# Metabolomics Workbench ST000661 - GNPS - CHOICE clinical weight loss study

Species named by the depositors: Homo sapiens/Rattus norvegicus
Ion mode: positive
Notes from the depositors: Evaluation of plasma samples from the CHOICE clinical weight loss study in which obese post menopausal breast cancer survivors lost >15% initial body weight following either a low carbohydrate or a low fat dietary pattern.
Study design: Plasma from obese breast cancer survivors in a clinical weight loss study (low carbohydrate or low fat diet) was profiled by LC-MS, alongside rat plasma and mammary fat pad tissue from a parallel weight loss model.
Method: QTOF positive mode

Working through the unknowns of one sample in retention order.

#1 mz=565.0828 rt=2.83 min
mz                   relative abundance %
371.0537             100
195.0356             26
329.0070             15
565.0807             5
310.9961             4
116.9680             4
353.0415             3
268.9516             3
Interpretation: Ranked ion formulas (unconfirmed): C16H27N2O16P2+ (score 0.28, explains 93%).

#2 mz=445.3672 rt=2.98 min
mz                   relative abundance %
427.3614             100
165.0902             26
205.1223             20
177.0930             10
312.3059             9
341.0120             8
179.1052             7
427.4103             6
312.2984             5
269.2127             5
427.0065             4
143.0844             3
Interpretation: Ion formula probably C29H49O3+. This scan alone may not settle the call.

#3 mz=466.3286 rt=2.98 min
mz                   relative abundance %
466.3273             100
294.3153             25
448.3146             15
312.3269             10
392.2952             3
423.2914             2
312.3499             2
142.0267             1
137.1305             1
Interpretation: The ion is C23H49NO6P+. Class: Glycerophospholipids. This scan alone may not settle the call. Estimated probability 0.94.
Peak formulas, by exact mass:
  294.3153 = C20H40N+
  312.3269 = C20H42NO+
  466.3273 = C23H49NO6P+ (precursor)

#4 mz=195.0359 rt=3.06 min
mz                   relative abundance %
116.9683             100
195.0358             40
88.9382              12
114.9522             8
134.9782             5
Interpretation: Reads as inorganic or metal-containing ion. Estimated probability 0.80.

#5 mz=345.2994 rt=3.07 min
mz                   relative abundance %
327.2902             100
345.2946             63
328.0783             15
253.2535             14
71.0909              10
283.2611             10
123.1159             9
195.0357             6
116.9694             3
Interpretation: Precursor loses H2O to 327.2902. Ranked ion formulas (unconfirmed): C20H41O4+ (score 0.92, explains 44%). The first would be C20H40O4 as [M+H]+. Assuming C20H41O4+: assigned ions: 327.2902 C20H39O3+, 253.2535 C17H33O+.

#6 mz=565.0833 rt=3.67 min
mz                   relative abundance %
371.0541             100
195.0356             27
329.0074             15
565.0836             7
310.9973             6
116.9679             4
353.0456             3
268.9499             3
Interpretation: Ranked ion formulas (unconfirmed): C27H22N2O8PS+ (score 0.09, explains 97%).

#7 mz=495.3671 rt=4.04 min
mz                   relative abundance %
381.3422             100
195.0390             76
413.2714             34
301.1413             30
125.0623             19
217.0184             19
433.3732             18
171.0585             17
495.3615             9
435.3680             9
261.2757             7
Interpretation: Ion formula probably C29H51O6+. Another ion of the same compound would help confirm this.

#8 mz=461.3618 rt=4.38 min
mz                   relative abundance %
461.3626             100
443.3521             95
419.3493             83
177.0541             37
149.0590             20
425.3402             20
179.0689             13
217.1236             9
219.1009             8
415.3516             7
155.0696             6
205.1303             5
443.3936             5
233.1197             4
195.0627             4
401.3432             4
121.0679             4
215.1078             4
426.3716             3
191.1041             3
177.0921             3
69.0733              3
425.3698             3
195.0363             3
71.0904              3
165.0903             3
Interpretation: Ion C29H49O4+, likely [M+H]+ of C29H48O4; structure open. Estimated probability 0.82.
Chance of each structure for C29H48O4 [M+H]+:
  Cc1c(O)c(C)c(C(=O)O)c2c1CCC(C)(CCCC(C)CCCC(C)CCCC(C)C)O2 0.06
  Cc1c(C)c2c(c(C(=O)O)c1O)CCC(C)(CCCC(C)CCCC(C)CCCC(C)C)O2 0.05
  something else 0.89
Peak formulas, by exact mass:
  149.0590 = C9H9O2+
  155.0696 = C8H11O3+
  177.0541 = C10H9O3+
  217.1236 = C14H17O2+
  219.1009 = C13H15O3+
  401.3432 = C27H45O2+ loss of C2H4O2
  425.3402 = C29H45O2+ loss of 2 H2O
  443.3521 = C29H47O3+ loss of H2O
  461.3626 = C29H49O4+ (precursor)

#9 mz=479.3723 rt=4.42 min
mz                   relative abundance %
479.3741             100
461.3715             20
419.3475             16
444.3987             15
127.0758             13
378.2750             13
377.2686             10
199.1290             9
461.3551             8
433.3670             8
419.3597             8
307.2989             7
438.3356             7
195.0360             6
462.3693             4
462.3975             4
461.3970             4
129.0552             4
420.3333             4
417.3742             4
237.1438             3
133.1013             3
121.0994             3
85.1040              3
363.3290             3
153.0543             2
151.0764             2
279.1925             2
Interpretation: Ion formula probably C29H51O5+. This scan alone may not settle the call.

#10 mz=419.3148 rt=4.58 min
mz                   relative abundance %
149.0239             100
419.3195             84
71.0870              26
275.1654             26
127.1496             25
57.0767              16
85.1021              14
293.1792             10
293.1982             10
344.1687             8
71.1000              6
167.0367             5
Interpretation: Ranked ion formulas (unconfirmed): C26H43O4+ (score 0.50, explains 39%). The first would be C26H42O4 as [M+H]+. Assuming C26H43O4+: assigned ions: 275.1654 C17H23O3+, 149.0239 C8H5O3+, 85.1021 C6H13+. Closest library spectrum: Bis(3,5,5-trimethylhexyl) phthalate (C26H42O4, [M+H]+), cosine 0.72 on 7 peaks; too weak to name it.

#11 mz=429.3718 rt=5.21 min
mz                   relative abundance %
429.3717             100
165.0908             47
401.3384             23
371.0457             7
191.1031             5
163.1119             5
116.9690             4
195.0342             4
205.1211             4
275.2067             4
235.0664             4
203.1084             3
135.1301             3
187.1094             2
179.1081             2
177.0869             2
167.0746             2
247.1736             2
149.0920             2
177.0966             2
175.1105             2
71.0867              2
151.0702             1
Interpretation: Ion C29H49O2+, likely [M+H]+ of C29H48O2; structure open. This scan alone may not settle the call. Estimated probability 0.71.
Chance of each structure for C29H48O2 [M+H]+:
  Cc1c(C)c2c(c(C)c1O)C=CC(C)(CCCC(C)CCCC(C)CCCC(C)C)O2 0.18
  C=C(C)C(CCC(C)CCCC(C)C)CCC1(C)CCc2c(C)c(O)c(C)c(C)c2O1 0.05
  CCC(CCC(C)C1CCC2C3C(=O)C=C4CC(O)CCC4(C)C3CCC12C)C(C)C 0.03
  something else 0.74
Peak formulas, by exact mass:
  163.1119 = C11H15O+
  165.0908 = C10H13O2+
  429.3717 = C29H49O2+ (precursor)

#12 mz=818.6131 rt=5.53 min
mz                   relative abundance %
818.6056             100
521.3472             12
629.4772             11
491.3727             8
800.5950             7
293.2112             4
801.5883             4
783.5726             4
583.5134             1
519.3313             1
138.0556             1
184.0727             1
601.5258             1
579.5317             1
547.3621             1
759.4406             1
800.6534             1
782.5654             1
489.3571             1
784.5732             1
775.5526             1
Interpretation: Precursor loses NH3 to 801.5883. Fragments with one fitting formula: 138.0556 C7H8NO2+.

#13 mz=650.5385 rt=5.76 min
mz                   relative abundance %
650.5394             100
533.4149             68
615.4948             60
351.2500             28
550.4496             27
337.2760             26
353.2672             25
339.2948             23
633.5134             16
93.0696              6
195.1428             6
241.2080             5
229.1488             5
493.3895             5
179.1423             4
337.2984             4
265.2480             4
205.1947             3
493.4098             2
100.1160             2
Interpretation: Precursor loses NH3 to 633.5134. Fragments with one fitting formula: 93.0696 C7H9+.

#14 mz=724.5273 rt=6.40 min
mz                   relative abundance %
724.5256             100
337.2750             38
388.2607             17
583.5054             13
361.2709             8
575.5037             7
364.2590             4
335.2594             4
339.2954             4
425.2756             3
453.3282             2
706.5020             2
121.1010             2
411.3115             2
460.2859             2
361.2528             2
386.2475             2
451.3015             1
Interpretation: Ion C41H75NO7P+, likely [M+H]+ of C41H74NO7P; structure open. Class: Glycerophospholipids. This scan alone may not settle the call. Estimated probability 0.92.
Peak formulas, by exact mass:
  121.1010 = C9H13+
  335.2594 = C21H35O3+
  337.2750 = C21H37O3+
  361.2528 = C26H33O+
  388.2607 = C20H39NO4P+
  575.5037 = C37H67O4+
  724.5256 = C41H75NO7P+ (precursor)

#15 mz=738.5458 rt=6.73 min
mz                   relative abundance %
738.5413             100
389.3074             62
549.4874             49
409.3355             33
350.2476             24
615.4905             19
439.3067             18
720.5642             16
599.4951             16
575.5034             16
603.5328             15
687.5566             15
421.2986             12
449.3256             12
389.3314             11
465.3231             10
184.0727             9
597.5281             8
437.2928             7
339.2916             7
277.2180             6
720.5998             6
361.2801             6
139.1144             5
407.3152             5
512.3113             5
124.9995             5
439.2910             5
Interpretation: Ion formula probably C42H77NO7P+. This scan alone may not settle the call. Estimated probability 0.71.
Peak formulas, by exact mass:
  124.9995 = C2H6O4P+
  184.0727 = C5H15NO4P+
  277.2180 = C18H29O2+
  389.3074 = C25H41O3+
  389.3314 = C25H43NO2+•
  407.3152 = C25H43O4+
  409.3355 = C28H43NO+•
  512.3113 = C27H47NO6P+
  549.4874 = C35H65O4+
  575.5034 = C37H67O4+
  597.5281 = C40H69O3+
  603.5328 = C39H71O4+
  615.4905 = C39H68O3P+
  738.5413 = C42H77NO7P+ (precursor)

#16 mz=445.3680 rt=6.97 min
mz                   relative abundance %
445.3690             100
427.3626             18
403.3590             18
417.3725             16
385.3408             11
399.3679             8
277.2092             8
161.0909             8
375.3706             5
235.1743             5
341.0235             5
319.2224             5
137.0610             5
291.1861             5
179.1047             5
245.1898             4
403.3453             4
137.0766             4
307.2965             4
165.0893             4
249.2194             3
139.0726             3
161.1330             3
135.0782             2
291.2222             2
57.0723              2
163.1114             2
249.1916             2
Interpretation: Ion formula probably C29H49O3+.

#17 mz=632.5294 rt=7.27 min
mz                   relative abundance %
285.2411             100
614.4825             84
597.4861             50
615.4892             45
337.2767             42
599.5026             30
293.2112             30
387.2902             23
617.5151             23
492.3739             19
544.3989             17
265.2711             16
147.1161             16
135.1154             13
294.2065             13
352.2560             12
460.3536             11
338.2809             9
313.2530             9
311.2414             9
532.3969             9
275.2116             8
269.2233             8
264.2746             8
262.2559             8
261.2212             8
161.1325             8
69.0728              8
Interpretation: Fragments with one fitting formula: 161.1325 C12H17+, 147.1161 C11H15+.

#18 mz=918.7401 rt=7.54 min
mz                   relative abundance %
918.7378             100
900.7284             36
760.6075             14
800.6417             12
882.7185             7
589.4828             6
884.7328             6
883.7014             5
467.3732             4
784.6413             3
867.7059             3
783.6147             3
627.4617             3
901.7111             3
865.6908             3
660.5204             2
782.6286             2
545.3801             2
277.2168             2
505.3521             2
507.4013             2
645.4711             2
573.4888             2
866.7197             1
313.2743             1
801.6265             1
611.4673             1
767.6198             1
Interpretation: Precursor loses H2O to 900.7284, H2O + NH3 to 883.7014, 2 H2O to 882.7185.

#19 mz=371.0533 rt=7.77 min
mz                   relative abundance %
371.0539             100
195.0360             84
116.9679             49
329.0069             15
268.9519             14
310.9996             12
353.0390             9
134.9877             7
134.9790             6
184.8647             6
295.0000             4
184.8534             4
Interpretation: Reads as metal adduct ion. Estimated probability 0.78.
